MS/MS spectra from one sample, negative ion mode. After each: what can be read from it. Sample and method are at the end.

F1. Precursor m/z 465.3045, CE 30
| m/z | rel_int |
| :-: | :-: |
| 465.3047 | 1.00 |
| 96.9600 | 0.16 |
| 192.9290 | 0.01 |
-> Ion C27H45O4S-, likely [M-H]- of C27H46O4S; structure open. Class: Steroids and steroid derivatives. This scan alone may not settle the call. Observed at 7.1 min.
Peaks:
96.9600 HO4S-
465.3047 precursor
Ranked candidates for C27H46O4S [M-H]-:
cholesterol sulfate, CC(C)CCCC(C)C1CCC2C3CC=C4CC(OS(=O)(=O)O)CCC4(C)C3CCC12C 37%
CC(C)CCCC(C)C1CCC2C3CC=C4C(OS(=O)(=O)O)CCCC4(C)C3CCC12C 14%
CC(CCC(C)(C)C)C1CCC2C3CC=C4CC(OS(=O)(=O)O)CCC4(C)C3CCC12C 8%
CC(C)CCCC(C)C1CCC2C3CC=C4CCCC(OS(=O)(=O)O)C4(C)C3CCC12C 7%
CC(C)CCCC(C)C1CC2C3CC=C4CC(OS(=O)(=O)O)CCC4(C)C3CCC2(C)C1 6%
none of these 28%

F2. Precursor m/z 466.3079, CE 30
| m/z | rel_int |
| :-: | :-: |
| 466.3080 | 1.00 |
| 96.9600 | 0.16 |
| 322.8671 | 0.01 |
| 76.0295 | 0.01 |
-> Ion C27H45O4S-, likely [M-H]- of C27H46O4S; structure open. Class: Steroids and steroid derivatives. What was isolated is the M+1 isotope of that ion. Observed at 7.1 min.

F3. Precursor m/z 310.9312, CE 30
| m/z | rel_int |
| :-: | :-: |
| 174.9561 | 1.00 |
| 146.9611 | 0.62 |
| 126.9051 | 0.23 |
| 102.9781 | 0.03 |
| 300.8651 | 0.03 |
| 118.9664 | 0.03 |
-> Likely inorganic or metal-containing ion. The spectrum may be mixed. Observed at 7.1 min.

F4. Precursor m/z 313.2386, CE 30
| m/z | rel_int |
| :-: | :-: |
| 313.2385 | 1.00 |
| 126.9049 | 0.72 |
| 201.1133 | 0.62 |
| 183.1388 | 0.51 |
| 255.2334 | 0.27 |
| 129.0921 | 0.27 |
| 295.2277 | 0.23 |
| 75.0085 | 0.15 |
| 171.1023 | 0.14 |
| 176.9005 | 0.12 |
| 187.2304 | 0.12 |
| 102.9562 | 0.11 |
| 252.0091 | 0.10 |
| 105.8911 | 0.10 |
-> Composition C18H33O4-; not identified further. Class: Fatty Acyls. Observed at 7.1 min.
Peaks:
75.0085 C2H3O3-
129.0921 C7H13O2- (C11H20O2 lost)
171.1023 C9H15O3- (C9H18O lost)
183.1388 C11H19O2- (C7H14O2 lost)
201.1133 C10H17O4- (C8H16 lost)
255.2334 C16H31O2- (C2H2O2 lost)
295.2277 C18H31O3- (H2O lost)
313.2385 precursor

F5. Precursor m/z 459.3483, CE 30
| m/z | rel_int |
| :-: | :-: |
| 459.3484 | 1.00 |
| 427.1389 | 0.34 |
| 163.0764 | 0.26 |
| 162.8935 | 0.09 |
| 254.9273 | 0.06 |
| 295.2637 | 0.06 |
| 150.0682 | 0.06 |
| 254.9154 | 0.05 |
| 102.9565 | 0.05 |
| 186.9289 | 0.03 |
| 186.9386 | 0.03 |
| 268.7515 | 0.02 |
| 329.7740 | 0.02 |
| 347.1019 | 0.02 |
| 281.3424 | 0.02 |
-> Ion C29H47O4-, likely [M-H]- of C29H48O4; structure open. Observed at 7.1 min.

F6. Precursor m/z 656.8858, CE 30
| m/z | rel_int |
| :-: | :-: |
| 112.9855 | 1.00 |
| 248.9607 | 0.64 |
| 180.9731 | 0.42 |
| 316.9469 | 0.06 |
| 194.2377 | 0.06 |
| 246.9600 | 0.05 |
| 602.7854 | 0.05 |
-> Likely inorganic or metal-containing ion. Observed at 7.2 min.

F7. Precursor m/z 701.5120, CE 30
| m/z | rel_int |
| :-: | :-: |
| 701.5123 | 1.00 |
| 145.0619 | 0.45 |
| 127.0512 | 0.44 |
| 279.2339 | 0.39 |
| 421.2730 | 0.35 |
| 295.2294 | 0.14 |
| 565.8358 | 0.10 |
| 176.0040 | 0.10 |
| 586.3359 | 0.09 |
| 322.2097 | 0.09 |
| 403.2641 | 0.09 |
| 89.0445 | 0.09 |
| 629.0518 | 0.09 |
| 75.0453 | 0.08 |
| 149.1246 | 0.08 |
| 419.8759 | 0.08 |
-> Ion formula probably C41H69N2O7-. Observed at 7.2 min.
Peaks:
75.0453 C3H7O2-
127.0512 C5H7N2O2-
145.0619 C5H9N2O3-
279.2339 C18H31O2-
295.2294 C18H31O3-
421.2730 C23H37N2O5-
701.5123 precursor

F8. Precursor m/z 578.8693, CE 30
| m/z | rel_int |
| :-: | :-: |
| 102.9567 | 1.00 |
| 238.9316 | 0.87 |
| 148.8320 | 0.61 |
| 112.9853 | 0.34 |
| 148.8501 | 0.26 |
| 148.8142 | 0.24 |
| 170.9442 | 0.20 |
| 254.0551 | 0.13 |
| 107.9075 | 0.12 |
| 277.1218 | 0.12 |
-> Likely inorganic or metal-containing ion. Observed at 7.2 min.

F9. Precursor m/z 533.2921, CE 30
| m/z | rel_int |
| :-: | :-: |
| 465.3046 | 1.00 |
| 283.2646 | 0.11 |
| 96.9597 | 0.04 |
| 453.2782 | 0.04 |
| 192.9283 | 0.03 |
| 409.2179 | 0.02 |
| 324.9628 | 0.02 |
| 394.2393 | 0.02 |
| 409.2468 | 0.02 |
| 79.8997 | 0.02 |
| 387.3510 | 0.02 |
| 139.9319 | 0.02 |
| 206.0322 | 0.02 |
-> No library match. Candidate ion formulas, none certain: C24H46N4O5PS-, score 0.46. Observed at 7.1 min.

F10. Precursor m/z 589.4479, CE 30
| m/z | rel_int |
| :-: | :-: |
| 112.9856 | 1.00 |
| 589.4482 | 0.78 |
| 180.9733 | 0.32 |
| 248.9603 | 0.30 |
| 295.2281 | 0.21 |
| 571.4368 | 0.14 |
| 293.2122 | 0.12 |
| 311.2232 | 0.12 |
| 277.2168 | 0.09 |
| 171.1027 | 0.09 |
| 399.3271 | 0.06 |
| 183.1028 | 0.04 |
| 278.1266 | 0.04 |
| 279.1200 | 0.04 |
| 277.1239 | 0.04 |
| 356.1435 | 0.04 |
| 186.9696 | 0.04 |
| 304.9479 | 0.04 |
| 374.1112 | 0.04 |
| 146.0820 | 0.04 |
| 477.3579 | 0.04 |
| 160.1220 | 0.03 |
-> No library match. No formula scored well. The spectrum may be mixed. Observed at 7.2 min.

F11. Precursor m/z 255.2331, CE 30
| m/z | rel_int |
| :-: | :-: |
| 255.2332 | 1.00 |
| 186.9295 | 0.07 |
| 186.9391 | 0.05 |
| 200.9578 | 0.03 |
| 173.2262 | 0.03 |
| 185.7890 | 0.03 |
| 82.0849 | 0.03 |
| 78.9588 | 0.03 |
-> Ion formula probably C16H31O2-. Possibly formed in the source. Observed at 7.1 min.

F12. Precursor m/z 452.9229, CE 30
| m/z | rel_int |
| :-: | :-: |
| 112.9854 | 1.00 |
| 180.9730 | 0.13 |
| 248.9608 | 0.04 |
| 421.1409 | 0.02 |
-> Likely salt cluster ion: C7H7O14Na6-. Observed at 7.1 min.

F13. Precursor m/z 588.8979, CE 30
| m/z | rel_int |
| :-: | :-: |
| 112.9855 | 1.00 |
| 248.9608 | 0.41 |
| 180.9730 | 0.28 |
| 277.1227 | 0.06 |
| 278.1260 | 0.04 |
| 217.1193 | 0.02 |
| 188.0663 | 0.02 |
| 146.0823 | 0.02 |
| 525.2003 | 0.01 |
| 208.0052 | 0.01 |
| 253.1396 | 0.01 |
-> Likely inorganic or metal-containing ion. Observed at 7.1 min.

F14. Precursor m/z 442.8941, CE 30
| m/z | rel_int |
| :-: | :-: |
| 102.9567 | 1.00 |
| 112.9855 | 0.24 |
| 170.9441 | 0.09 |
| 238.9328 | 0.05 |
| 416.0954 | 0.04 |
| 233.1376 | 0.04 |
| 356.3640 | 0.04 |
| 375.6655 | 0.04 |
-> Likely inorganic or metal-containing ion. Observed at 7.1 min.

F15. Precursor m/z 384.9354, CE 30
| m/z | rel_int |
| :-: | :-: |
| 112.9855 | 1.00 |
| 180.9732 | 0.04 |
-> Likely salt cluster ion: C6O6F9Na2-. Observed at 7.1 min.

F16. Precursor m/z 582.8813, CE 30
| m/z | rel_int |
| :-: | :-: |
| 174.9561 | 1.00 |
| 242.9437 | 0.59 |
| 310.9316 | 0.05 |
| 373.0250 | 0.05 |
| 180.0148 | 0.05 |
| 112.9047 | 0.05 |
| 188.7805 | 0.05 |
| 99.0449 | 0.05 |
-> Likely inorganic or metal-containing ion. Observed at 7.2 min.

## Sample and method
Species: Helicoverpa armigera
Mass spectrometer: Thermo Fusion Tribrid Orbitrap
Medium: artificial diet
Time: mid response (12-24 h)
Treatment: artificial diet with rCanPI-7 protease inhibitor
Material: whole larvae
Method: negative mode
Run details: sample source: Mid
Title: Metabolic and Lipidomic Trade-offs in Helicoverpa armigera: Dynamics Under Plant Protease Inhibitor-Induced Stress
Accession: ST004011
